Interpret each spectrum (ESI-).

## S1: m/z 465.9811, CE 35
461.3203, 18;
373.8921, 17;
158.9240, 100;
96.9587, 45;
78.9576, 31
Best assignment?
Composition C9H15N3O13P3-; not identified further. Much of the strong signal is not assigned to this ion. tR 626 s.

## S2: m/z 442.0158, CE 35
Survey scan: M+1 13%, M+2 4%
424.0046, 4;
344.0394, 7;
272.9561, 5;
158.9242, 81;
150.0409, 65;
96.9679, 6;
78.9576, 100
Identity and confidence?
[M-H]- of C10H15N5O11P2, probably Guanosine diphosphate, Nc1nc(=O)c2ncn(C3OC(COP(=O)(O)OP(=O)(O)O)C(O)C3O)c2[nH]1. tR 654 s.

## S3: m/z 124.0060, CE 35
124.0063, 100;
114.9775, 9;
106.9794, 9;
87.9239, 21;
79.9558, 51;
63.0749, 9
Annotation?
Reads as inorganic or metal-containing ion. tR 626 s.

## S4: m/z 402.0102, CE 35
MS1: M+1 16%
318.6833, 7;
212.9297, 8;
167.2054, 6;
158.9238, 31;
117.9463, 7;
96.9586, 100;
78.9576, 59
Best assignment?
Tentatively Cytidine 5'-diphosphate, N=c1ccn(C2OC(COP(=O)(O)OP(=O)(O)O)C(O)C2O)c(O)n1 (C9H15N3O11P2, [M-H]-). Much of the strong signal is not assigned to this ion. tR 623 s.

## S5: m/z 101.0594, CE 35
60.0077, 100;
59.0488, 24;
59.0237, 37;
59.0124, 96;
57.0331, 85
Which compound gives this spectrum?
Precursor loses C3H6 to 59.0124. The spectrum may be mixed. tR 610 s.

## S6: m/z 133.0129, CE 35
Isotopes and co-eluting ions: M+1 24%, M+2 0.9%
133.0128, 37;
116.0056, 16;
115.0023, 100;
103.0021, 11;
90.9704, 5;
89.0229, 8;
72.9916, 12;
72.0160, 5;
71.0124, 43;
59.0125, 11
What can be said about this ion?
Precursor loses H2O to 115.0023, CH2O to 103.0021, C2H4O2 to 72.9916, C2H2O3 to 59.0125. tR 610 s.

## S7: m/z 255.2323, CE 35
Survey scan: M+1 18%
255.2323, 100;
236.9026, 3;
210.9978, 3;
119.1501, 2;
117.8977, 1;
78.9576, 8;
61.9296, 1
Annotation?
Ion C16H31O2-, likely [M-H]- of C16H32O2; structure open. tR 654 s.

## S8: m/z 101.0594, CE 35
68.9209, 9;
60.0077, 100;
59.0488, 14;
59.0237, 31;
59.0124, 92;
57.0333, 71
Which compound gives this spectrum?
Precursor loses C3H6 to 59.0124. The spectrum may be mixed. tR 633 s.

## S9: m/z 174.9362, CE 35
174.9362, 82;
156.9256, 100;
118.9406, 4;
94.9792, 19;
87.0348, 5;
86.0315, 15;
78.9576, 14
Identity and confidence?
Reads as inorganic or metal-containing ion. tR 630 s.

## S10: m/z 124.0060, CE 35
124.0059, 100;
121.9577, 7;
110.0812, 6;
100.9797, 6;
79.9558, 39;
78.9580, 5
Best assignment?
Reads as inorganic or metal-containing ion. tR 603 s.

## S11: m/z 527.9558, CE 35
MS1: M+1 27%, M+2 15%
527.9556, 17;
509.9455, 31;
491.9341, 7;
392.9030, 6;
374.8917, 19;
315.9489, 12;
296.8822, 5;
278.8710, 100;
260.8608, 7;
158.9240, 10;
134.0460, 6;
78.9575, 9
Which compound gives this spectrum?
Reads as inorganic or metal-containing ion. tR 606 s.

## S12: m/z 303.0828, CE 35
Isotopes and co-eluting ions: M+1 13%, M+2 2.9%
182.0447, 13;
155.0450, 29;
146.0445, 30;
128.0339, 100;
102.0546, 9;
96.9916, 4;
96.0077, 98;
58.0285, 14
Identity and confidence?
Likely spaglumic acid, CC(=O)NC(CC(=O)O)C(=O)NC(CCC(=O)O)C(=O)O or a close isomer (C11H16N2O8, [M-H]-). tR 616 s.

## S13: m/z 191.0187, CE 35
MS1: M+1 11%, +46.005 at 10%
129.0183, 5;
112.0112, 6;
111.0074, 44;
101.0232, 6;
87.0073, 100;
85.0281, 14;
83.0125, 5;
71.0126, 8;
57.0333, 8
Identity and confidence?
Ion C6H7O7-, likely [M-H]- of C6H8O7; structure open. tR 620 s.

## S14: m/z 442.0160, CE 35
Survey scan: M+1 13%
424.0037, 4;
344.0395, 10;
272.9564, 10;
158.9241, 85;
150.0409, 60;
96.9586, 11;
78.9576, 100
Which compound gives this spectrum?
[M-H]- of C10H15N5O11P2, probably Guanosine diphosphate, Nc1nc(=O)c2ncn(C3OC(COP(=O)(O)OP(=O)(O)O)C(O)C3O)c2[nH]1. tR 630 s.

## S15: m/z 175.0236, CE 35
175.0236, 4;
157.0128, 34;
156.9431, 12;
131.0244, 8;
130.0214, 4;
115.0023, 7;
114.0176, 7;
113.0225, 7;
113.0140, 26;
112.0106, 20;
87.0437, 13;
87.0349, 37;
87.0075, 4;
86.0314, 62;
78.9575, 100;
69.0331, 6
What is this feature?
Composition C6H7O6-; not identified further. This scan alone may not settle the call. Much of the strong signal is not assigned to this ion. The spectrum may be mixed. tR 654 s.

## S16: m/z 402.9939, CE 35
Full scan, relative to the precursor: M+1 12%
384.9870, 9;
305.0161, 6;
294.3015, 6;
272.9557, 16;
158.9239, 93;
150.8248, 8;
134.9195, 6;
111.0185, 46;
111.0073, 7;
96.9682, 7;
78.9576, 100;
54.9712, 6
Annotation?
Composition C9H13N2O12P2-; not identified further. tR 647 s.

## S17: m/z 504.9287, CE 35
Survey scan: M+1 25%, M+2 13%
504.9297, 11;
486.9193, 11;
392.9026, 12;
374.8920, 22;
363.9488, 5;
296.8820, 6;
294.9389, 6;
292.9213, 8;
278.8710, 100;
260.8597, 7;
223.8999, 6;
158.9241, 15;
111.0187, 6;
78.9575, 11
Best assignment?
Reads as inorganic or metal-containing ion. tR 637 s.

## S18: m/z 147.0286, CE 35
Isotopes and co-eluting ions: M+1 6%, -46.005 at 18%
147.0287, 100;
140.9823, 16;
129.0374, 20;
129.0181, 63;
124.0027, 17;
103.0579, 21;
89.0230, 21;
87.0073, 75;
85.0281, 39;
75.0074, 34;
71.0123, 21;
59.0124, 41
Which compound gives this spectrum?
Composition C5H7O5-; not identified further. tR 620 s.

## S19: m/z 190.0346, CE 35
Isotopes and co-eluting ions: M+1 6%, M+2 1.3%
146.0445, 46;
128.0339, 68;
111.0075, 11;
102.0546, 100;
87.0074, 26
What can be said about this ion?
Ion formula probably C6H8NO6-. The call may need more than this one scan. tR 607 s.

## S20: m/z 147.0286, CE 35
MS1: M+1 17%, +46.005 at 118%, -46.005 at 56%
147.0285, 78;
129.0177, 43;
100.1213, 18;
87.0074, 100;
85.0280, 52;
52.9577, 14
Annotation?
Precursor loses H2O to 129.0177, C2H4O2 to 87.0074. tR 643 s.

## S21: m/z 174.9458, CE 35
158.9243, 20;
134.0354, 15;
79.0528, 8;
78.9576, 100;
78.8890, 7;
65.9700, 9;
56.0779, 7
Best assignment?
Reads as inorganic or metal-containing ion. This scan alone may not settle the call. tR 603 s.

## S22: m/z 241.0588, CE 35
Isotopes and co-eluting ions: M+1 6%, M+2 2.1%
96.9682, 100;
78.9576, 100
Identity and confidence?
Ion C6H14N2O6P-, likely [M-H]- of C6H15N2O6P; structure open. tR 600 s.

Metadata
Organism: Mus musculus
Acquired on: Thermo Q Exactive Orbitrap
Run details: treatment: 13C-glucose infusion of dam for 3 hours; health: normal pregnancy (euglycemic); material: fetal brain; time: embryonic day 15; genotype: wild type dam
Data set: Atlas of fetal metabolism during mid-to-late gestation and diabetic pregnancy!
